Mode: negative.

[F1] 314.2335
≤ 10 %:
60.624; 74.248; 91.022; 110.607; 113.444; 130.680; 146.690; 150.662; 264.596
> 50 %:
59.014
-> Best ion formula, uncertain: C17H32NO4-. This scan alone may not settle the call. It comes off at 102 s. CE 30.
Annotated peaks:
m/z 59.014 C2H3O2-

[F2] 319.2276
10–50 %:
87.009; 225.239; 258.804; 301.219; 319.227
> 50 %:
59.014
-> C20H31O3-; most likely C20H32O3 as [M-H]-. No structure assigned. The spectrum may be mixed. It comes off at 102 s. CE 30.
Annotated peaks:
m/z 319.227 C20H31O3- precursor
m/z 87.009 C3H3O3-
m/z 59.014 C2H3O2-

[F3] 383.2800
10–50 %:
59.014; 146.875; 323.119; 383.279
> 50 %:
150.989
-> Best ion formula, uncertain: C22H39O5-. This scan alone may not settle the call. Much of the strong signal is not assigned to this ion. The spectrum may be mixed. It comes off at 102 s. CE 30.

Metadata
Sample origin: Caenorhabditis elegans
MS platform: Thermo Orbitrap ID-X Tribrid
Study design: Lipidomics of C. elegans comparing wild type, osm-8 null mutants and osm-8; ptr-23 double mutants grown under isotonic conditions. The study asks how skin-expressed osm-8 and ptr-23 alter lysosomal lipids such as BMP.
Sample: time: day 1 adult; material: whole worms (day 1 adults); genotype: osm-8(dr170) ptr-23(dr180) double mutant; method: negative mode lipidomics, C18; medium: NGM plates with OP50, 51 mM NaCl
Dataset: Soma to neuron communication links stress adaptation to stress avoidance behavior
